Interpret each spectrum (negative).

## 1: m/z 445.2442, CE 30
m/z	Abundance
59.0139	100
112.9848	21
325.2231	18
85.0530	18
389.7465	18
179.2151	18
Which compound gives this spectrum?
Best ion formula, uncertain: C22H37O9-. A better scan would help confirm this. Estimated probability 0.74. The spectrum may be mixed. Retention time: 18.0 min.
Fragment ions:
325.2231 = C15H33O7-
59.0139 = C2H3O2-

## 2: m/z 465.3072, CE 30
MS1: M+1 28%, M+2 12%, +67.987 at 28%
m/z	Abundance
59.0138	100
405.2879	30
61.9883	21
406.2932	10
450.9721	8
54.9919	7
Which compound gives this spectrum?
Ranked ion formulas (unconfirmed): C24H41N4O5-, score 0.09. Retention time: 18.0 min.

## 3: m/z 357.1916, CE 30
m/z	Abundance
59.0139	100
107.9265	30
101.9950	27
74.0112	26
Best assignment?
Best ion formula, uncertain: C18H29O7-. Estimated probability 0.89. The spectrum may be mixed. Retention time: 18.0 min.
Fragment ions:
59.0139 = C2H3O2-

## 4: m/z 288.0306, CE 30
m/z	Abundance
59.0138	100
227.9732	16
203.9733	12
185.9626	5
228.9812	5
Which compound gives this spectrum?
Ranked ion formulas (unconfirmed): C7H15NO7PS-, score 0.17. The spectrum may be mixed. Retention time: 18.1 min.

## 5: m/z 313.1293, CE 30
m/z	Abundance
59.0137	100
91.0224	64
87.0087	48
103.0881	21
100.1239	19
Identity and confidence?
Best ion formula, uncertain: C15H21O7-. Another ion of the same compound would help confirm this. Estimated probability 0.79. The spectrum may be mixed. Retention time: 18.0 min.
Fragment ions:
87.0087 = C3H3O3-
59.0137 = C2H3O2-

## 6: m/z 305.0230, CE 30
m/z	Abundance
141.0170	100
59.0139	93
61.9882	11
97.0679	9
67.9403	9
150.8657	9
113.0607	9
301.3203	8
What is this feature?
Reads as salt cluster ion (C8H12O8Na3-). Estimated probability 0.97. The spectrum may be mixed. Retention time: 18.0 min.

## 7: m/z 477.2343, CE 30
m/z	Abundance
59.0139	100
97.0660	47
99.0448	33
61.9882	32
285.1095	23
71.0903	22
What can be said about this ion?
Best ion formula, uncertain: C22H37O11-. Estimated probability 0.54. The spectrum may be mixed. Retention time: 18.0 min.
Fragment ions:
99.0448 = C5H7O2-
97.0660 = C6H9O-
59.0139 = C2H3O2-

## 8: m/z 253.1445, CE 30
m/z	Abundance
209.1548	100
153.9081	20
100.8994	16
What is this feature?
Likely formula C14H22O4 ([M-H]-, ion C14H21O4-). Estimated probability 0.79. The spectrum may be mixed. Retention time: 18.0 min.
Fragment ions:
209.1548 = C13H21O2- (loss of CO2)
Candidates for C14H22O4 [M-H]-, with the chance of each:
C=C1C(=O)OC(CCCCCCCC)C1C(=O)O: 0.26
4-methyl-2-octyl-5-oxo-2H-furan-3-carboxylic acid, CCCCCCCCC1OC(=O)C(C)=C1C(=O)O: 0.03
not listed: 0.71

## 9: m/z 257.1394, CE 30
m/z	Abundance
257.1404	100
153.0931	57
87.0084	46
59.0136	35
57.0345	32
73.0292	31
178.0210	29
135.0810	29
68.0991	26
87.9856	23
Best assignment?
The ion is C13H21O5-. A better scan would help confirm this. Estimated probability 0.97. The spectrum may be mixed. Retention time: 18.0 min.
Fragment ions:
257.1404 = C13H21O5- precursor
135.0810 = C9H11O-
87.0084 = C3H3O3-
73.0292 = C3H5O2-
59.0136 = C2H3O2-
57.0345 = C3H5O-

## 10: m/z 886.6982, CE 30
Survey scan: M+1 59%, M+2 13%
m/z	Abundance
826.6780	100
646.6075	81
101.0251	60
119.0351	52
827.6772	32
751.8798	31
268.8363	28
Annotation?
Likely formula C48H93NO9 ([M+CH3COO]-, ion C50H96NO11-). A better scan would help confirm this. Estimated probability 0.87. Retention time: 18.0 min.
Fragment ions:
826.6780 = C48H92NO9- (loss of C2H4O2)
119.0351 = C4H7O4-
101.0251 = C4H5O3-

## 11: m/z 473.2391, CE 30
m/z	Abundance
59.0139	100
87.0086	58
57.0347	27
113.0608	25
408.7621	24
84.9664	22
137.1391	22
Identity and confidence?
Ranked ion formulas (unconfirmed): C23H37O10-, score 0.81. Under C23H37O10-: fragment formulas: 113.0608 C6H9O2-, 87.0086 C3H3O3-, 59.0139 C2H3O2-, 57.0347 C3H5O-. The spectrum may be mixed. Retention time: 18.0 min.

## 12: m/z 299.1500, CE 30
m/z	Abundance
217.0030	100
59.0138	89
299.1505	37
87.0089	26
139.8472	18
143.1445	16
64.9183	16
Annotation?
The ion is C15H23O6-. Another ion of the same compound would help confirm this. The spectrum may be mixed. Retention time: 18.0 min.

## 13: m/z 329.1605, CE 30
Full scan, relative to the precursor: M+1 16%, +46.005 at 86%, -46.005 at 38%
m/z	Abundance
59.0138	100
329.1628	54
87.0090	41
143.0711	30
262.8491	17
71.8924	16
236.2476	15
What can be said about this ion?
Ranked ion formulas (unconfirmed): C16H25O7-, score 0.81. Under C16H25O7-: main product ions: 143.0711 C7H11O3-, 87.0090 C3H3O3-, 59.0138 C2H3O2-. Retention time: 18.0 min.

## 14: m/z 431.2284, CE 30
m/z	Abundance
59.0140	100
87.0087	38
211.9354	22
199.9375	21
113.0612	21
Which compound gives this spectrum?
The ion is C21H35O9-. A better scan would help confirm this. Estimated probability 0.98. The spectrum may be mixed. Retention time: 18.0 min.
Fragment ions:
113.0612 = C6H9O2-
87.0087 = C3H3O3-
59.0140 = C2H3O2-

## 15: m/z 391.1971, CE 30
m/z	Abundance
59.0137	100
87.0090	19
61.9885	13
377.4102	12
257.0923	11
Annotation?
Best ion formula, uncertain: C18H31O9-. Estimated probability 0.54. The spectrum may be mixed. Retention time: 18.0 min.
Fragment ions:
87.0090 = C3H3O3-
59.0137 = C2H3O2-

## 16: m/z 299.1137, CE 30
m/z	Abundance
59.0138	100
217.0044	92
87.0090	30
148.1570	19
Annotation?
Best ion formula, uncertain: C14H19O7-. A better scan would help confirm this. Estimated probability 0.83. The spectrum may be mixed. Retention time: 18.0 min.
Fragment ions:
87.0090 = C3H3O3-
59.0138 = C2H3O2-

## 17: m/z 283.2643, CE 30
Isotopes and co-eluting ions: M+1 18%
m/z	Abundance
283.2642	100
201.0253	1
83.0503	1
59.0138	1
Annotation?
Best ion formula, uncertain: C18H35O2-. Estimated probability 0.64. Retention time: 18.0 min.
Fragment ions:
283.2642 = C18H35O2- precursor
83.0503 = C5H7O-
59.0138 = C2H3O2-

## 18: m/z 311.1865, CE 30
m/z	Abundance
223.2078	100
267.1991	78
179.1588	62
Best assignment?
Best ion formula, uncertain: C17H27O5-. The spectrum may be mixed. Retention time: 18.0 min.

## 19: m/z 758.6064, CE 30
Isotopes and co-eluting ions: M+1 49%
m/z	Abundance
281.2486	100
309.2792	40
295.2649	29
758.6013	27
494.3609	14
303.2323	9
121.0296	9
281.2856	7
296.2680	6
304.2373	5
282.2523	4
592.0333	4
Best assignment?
Probably PE O-38:1, C43H86NO7P, as [M-H]-. Estimated probability 0.82. Retention time: 18.0 min.
Fragment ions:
758.6013 = C43H85NO7P- precursor
494.3609 = C25H53NO6P-
309.2792 = C20H37O2-
303.2323 = C20H31O2-
295.2649 = C19H35O2-
281.2856 = C19H37O-
281.2486 = C18H33O2-
121.0296 = C7H5O2-

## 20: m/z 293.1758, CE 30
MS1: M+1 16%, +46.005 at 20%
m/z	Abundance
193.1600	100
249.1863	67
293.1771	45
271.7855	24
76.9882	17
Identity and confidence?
Likely formula C17H26O4 ([M-H]-, ion C17H25O4-). Estimated probability 0.71. Retention time: 18.0 min.
Fragment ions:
293.1771 = C17H25O4- precursor
249.1863 = C16H25O2- (loss of CO2)
193.1600 = C13H21O-
76.9882 = CHO4-
Candidates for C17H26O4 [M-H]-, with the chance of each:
CC(C(=O)O)C(=O)OC1(C(C)C)C2CC3CC(C2)CC1C3: 0.09
CC(C(=O)O)C(=O)OC1(C(C)C)CC2CC1C1CCCC21: 0.03
not listed: 0.88

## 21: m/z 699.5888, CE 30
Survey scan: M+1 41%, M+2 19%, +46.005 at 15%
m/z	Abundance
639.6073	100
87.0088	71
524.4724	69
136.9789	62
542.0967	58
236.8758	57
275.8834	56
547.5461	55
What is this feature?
Reads as inorganic or metal-containing ion. Estimated probability 0.65. Retention time: 18.0 min.

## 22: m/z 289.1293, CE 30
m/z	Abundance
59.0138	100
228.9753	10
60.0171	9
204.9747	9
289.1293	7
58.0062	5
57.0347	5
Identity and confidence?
Best ion formula, uncertain: C13H21O7-. A better scan would help confirm this. Estimated probability 0.79. The spectrum may be mixed. Retention time: 18.0 min.
Fragment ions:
289.1293 = C13H21O7- precursor
59.0138 = C2H3O2-
57.0347 = C3H5O-

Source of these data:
Organism or sample type: Caenorhabditis elegans
MS platform: Thermo Orbitrap ID-X Tribrid
Study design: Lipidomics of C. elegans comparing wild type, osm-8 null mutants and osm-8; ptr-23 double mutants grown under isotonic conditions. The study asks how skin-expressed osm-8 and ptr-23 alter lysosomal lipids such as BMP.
Time: day 1 adult
Material: whole worms (day 1 adults)
Method: negative mode lipidomics, C18
Genotype: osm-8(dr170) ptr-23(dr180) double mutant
Medium: NGM plates with OP50, 51 mM NaCl
Data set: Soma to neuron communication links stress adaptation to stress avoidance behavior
